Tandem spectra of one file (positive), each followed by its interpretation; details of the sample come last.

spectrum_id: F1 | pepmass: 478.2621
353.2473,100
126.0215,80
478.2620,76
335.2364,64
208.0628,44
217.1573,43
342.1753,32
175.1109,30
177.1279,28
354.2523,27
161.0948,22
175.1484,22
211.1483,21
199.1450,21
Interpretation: Ion C26H40NO5S+, likely [M+H]+ of C26H39NO5S; structure open. Retention 5.5 min.
Peak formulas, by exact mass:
  478.2620 precursor
  353.2473 C24H33O2+ loss of C2H7NO3S
  335.2364 C24H31O+ loss of C2H9NO4S
  217.1573 C15H21O+
  211.1483 C16H19+
  208.0628 C7H14NO4S+
  175.1484 C13H19+
  175.1109 C12H15O+
  161.0948 C11H13O+
  126.0215 C2H8NO3S+
Candidates, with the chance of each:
  0.19 CC(CCC(=O)NCCS(=O)(=O)O)C1CCC2C3C=CC4=CC(=O)CCC4(C)C3CCC12C as [M+H]+ (in silico)
  0.06 CC(CCC(=O)NCCS(=O)(=O)O)C1CCC2C3C(O)CC4=CC(=O)CCC4(C)C3CCC12C as [M+H-H2O]+
  0.75 something else

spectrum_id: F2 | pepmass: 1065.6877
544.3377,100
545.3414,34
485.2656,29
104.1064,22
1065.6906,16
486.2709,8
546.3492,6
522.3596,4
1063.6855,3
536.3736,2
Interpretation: Composition C52H104N2NaO14P2+; not identified further. Some main peaks are unassigned, so the spectrum may be mixed. Retention 7.2 min.

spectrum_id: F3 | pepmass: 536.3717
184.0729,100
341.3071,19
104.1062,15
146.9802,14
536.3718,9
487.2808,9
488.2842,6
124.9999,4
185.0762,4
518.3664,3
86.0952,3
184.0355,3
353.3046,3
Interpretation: Tentatively the lipid LPC 19:1 (C27H54NO7P, [M+H]+). Retention 7.5 min.
Peak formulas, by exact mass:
  536.3718 precursor
  341.3071 C24H39N+•
  184.0729 C5H15NO4P+
  124.9999 C2H6O4P+
  104.1062 C5H14NO+

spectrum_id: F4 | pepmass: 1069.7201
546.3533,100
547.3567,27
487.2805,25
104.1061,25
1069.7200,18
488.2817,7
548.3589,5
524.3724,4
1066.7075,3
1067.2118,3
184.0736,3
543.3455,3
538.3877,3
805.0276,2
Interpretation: Composition C52H108N2NaO14P2+; not identified further. Some main peaks are unassigned, so the spectrum may be mixed. Retention 7.7 min.

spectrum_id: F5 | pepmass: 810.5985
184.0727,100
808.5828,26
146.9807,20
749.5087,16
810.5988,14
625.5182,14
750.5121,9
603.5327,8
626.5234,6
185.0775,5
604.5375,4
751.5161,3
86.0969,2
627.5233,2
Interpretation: Ion C46H85NO8P+, likely [M+H]+ of C46H84NO8P; structure open. This scan alone may not settle the call. Retention 8.8 min.
Peak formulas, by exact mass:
  810.5988 precursor
  625.5182 C41H69O4+ loss of C5H16NO4P
  603.5327 C39H71O4+
  184.0727 C5H15NO4P+

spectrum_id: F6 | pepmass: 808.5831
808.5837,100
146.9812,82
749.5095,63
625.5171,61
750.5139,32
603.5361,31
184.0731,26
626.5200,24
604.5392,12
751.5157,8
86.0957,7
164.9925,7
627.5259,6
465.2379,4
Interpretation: Ion C44H84NNaO8P+, likely [M+Na]+ of C44H84NO8P; structure open. Likely class: Glycerophospholipids. Retention 9.1 min.
Peak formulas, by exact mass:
  808.5837 precursor
  750.5139 C41H76NaO8P+•
  749.5095 C41H75NaO8P+ loss of C3H9N
  603.5361 C42H69NO+•
  465.2379 C23H39NaO6P+
  164.9925 C2H7NaO5P+
  146.9812 C2H5NaO4P+
  86.0957 C5H12N+

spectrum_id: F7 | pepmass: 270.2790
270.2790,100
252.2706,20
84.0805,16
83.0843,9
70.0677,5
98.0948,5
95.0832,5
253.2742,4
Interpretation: Composition C17H36NO+; not identified further. This scan alone may not settle the call. Retention 9.6 min.

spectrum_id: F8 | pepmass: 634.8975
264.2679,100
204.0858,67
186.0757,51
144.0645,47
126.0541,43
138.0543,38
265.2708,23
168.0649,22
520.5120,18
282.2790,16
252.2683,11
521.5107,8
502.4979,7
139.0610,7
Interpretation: By mass alone: 168.0649 C8H10NO3+, 144.0645 C6H10NO3+, 139.0610 C5H7N4O+. Retention 9.6 min.

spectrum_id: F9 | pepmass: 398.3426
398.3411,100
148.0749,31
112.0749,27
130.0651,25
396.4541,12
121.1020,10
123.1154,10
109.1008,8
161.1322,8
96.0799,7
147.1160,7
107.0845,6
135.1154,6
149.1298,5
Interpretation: Tentative composition C27H44NO+. Retention 10.2 min.
Peak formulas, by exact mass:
  398.3411 precursor
  161.1322 C12H17+
  148.0749 C9H10NO+
  147.1160 C11H15+
  135.1154 C10H15+
  130.0651 C9H8N+
  112.0749 C6H10NO+
  109.1008 C8H13+
  107.0845 C8H11+
  96.0799 C6H10N+
Candidates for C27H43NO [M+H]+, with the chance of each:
  0.27 Solanidine, CC1CCC2C(C)C3C(CC4C5CC=C6CC(O)CCC6(C)C5CCC43C)N2C1
  0.04 CC(C)=CNC=CC(C)C1CCC2C3CC=C4CC(O)CCC4(C)C3CCC12C
  0.04 CCC1=C(C2CCNC2)C2(C)CCC3C(C(CC)C=C4CC(O)CCC43C)C2C1
  0.65 something else

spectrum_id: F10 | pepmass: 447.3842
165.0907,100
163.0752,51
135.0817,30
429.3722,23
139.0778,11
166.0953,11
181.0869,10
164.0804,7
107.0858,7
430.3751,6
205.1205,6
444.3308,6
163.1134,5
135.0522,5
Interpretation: Tentative composition C29H51O3+. Another ion of the same compound would help confirm this. Retention 11.0 min.
Peak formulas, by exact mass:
  429.3722 C29H49O2+ loss of H2O
  165.0907 C10H13O2+
  163.0752 C10H11O2+
  107.0858 C8H11+

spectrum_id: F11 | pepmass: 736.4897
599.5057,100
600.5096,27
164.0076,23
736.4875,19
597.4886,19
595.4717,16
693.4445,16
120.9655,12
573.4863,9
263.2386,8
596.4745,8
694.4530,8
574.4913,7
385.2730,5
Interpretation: Composition C39H72NNaO8P+; not identified further. Retention 11.3 min.

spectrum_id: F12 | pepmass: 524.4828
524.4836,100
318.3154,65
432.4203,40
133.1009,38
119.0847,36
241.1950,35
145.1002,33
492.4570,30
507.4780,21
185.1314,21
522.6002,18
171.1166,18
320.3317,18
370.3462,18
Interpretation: Ranked ion formulas (unconfirmed): C36H62NO+ (92% of fragment height). If right, neutral C36H61NO, [M+H]+. If C36H62NO+: fragments: 492.4570 C35H58N+, 432.4203 C29H54NO+, 370.3462 C26H44N+, 320.3317 C22H42N+, 318.3154 C22H40N+, 241.1950 C18H25+, 185.1314 C14H17+, 171.1166 C13H15+, 145.1002 C11H13+, 133.1009 C10H13+, 119.0847 C9H11+. Retention 12.2 min.

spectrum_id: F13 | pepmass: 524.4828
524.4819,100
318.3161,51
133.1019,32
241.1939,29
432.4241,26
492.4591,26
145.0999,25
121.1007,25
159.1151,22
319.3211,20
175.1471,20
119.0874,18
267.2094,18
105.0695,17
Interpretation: By mass alone: 121.1007 C9H13+, 105.0695 C8H9+. Retention 12.8 min.

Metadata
Source given for the study: food metagenome
Mass spectrometer: maXis
Sample metadata: method: dilution 5x; material: quail egg
Project: GFOP - subsets - Qemistree
MassIVE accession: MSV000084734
